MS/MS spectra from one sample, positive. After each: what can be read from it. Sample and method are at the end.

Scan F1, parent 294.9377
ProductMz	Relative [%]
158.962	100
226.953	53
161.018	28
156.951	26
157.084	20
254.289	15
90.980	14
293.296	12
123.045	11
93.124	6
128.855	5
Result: Likely inorganic or metal-containing ion. Confidence 0.80. Elutes at 9.6 min.

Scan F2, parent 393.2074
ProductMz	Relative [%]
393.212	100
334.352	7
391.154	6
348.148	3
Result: Ion formula probably C16H34NaO9+. Another ion of the same compound would help confirm this. Elutes at 9.5 min.

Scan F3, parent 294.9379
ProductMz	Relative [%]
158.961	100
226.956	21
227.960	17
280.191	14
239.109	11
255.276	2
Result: Likely inorganic or metal-containing ion. This scan alone may not settle the call. Confidence 0.78. Elutes at 9.6 min.

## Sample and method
Organism: Homo sapiens
MS platform: maXis
Study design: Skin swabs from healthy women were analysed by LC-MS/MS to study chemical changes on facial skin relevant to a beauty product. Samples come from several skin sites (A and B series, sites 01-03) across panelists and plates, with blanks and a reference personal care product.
Extract: ethanol-water 1:1
Material: facial skin swab
Method: C18 reverse phase, ESI positive, maXis
Clinical group: healthy
Title: Shiseido skin samples
MassIVE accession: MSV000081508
